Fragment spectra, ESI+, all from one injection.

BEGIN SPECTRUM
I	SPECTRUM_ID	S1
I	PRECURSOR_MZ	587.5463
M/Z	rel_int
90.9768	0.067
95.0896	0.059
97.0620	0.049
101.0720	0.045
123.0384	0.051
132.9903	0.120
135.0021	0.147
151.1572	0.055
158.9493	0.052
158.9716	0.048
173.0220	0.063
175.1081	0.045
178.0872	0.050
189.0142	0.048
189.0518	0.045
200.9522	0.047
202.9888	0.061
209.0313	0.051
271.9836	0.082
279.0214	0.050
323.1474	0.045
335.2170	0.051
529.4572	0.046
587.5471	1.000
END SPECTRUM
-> Tentative composition C36H72N2NaO2+. This ion alone may not settle the call. Observed at 9.9 min.

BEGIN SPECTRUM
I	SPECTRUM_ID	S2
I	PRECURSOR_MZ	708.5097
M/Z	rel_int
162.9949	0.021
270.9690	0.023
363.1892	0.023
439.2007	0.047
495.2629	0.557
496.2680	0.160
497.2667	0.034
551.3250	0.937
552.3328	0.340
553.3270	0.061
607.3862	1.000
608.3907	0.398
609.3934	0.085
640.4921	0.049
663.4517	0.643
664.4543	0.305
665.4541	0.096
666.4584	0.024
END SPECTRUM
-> Formula candidates: C37H75NO9P+ (score 0.16, explains 82%). Observed at 12.0 min.

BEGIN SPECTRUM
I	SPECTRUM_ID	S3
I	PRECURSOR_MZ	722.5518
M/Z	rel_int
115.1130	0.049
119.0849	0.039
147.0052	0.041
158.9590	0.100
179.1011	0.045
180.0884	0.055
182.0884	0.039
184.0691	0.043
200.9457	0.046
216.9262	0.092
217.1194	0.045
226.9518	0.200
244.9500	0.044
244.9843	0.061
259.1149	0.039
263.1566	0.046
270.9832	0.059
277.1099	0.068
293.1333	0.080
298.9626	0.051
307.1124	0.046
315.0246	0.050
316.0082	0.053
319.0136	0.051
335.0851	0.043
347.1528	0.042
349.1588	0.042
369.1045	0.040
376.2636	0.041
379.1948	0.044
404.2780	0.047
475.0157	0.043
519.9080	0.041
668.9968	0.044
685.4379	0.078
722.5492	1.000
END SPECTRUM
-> The ion is C40H77NNaO8+. This ion alone may not settle the call. Observed at 10.5 min.

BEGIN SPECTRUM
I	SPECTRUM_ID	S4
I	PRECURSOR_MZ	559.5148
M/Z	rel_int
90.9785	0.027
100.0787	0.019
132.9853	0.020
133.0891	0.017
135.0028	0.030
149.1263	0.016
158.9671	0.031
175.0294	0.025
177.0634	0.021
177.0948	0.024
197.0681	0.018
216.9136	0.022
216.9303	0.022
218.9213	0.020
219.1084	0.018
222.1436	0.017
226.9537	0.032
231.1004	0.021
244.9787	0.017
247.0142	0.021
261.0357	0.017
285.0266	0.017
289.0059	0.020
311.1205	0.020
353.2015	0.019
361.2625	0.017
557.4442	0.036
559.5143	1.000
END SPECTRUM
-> The ion is C34H68N2NaO2+. This ion alone may not settle the call. Observed at 10.2 min.

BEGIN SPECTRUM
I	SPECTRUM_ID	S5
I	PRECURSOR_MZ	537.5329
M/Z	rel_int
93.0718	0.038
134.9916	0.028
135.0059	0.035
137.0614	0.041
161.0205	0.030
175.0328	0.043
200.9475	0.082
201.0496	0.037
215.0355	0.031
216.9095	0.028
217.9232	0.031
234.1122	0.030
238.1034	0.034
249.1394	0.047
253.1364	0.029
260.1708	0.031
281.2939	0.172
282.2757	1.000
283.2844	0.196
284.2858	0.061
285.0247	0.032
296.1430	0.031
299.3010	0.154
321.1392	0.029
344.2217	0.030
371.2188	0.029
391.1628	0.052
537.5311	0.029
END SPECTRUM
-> The ion is C34H69N2O2+. A better scan would help confirm this. Some main peaks are unassigned, so the spectrum may be mixed. Observed at 10.3 min.

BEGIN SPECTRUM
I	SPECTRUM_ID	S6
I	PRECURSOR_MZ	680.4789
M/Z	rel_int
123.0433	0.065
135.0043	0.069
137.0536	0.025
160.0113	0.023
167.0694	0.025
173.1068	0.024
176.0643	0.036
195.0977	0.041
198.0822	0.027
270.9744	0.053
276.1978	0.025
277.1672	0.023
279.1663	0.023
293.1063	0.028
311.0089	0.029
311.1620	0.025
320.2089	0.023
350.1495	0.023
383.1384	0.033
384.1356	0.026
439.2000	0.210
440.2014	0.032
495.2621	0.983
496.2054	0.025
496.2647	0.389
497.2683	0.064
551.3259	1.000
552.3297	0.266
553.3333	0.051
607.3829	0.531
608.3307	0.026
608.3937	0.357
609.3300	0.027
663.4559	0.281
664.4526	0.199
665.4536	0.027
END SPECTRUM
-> Tentative composition C42H67NO4P+. Observed at 12.0 min.

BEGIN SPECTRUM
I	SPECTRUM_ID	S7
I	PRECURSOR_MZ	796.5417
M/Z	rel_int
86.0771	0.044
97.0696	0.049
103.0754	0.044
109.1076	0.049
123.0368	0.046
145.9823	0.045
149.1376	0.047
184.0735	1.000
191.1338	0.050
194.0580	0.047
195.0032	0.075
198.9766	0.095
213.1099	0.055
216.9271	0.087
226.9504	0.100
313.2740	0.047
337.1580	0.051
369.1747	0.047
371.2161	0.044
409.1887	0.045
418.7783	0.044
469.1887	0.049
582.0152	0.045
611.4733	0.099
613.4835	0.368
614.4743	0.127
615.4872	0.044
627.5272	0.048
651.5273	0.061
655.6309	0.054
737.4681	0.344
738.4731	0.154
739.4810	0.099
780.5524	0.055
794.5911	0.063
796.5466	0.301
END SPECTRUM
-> C44H79NO9P+; most likely C44H78NO9P as [M+H]+. No structure assigned. Class: Glycerophospholipids. Observed at 13.1 min.
Peaks:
- m/z 796.5466 C44H79NO9P+ precursor
- m/z 313.2740 C19H37O3+
- m/z 194.0580 C6H13NO4P+
- m/z 103.0754 C5H11O2+

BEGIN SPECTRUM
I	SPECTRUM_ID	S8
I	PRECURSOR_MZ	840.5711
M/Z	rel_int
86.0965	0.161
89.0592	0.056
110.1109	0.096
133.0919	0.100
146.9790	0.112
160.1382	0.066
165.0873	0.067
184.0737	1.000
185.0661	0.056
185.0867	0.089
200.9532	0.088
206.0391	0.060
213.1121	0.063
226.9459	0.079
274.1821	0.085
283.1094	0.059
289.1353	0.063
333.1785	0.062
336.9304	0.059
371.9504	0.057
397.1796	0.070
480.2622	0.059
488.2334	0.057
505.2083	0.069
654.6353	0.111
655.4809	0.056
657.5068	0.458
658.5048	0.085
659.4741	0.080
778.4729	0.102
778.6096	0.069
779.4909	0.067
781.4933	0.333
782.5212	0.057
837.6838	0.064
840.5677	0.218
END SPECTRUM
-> C46H83NO10P+; most likely C46H82NO10P as [M+H]+. No structure assigned. Observed at 13.2 min.
Candidates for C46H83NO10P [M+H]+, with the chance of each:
- CCCCCC=CCC1OC1CCCCCCCC(=O)OC(COC(=O)CCCCCCCCCCc1oc(CCC)c(C)c1C)COP(=O)(O)OCC[N+](C)(C)C: 0.06
- CCCCCC1OC1CC=CCCCCCCCC(=O)OC(COC(=O)CCCCCCCCCCc1oc(CCC)c(C)c1C)COP(=O)(O)OCC[N+](C)(C)C: 0.04
- CCCCCC1OC1CC=CCCCCCCCC(=O)OCC(COP(=O)(O)OCC[N+](C)(C)C)OC(=O)CCCCCCCCCCc1oc(CCC)c(C)c1C: 0.04
- CCCCCC=CCC1OC1CCCCCCCC(=O)OCC(COP(=O)(O)OCC[N+](C)(C)C)OC(=O)CCCCCCCCCCc1oc(CCC)c(C)c1C: 0.04
- CCCCCc1oc(CCCCCCCCC(=O)OCC(COP(=O)(O)OCC[N+](C)(C)C)OC(=O)CCCCCCCC=CCC2OC2CCCCC)c(C)c1C: 0.04
- something else: 0.78
Peaks:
- m/z 840.5677 C46H83NO10P+ precursor
- m/z 654.6353 C45H82O2+•
- m/z 283.1094 C14H20O4P+
- m/z 274.1821 C17H24NO2+
- m/z 213.1121 C11H17O4+
- m/z 185.0661 C5H13O7+
- m/z 146.9790 C3HNO6+•
- m/z 86.0965 C5H12N+

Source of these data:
Source: Mus musculus
MS platform: maXis 4G
Preparation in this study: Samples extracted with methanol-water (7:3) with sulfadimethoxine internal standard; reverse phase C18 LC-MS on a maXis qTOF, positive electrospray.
This injection: treatment: glycocholic acid gavage; material: blood; extract: methanol-water (7:3)
Title: Bile acids gavage experiment
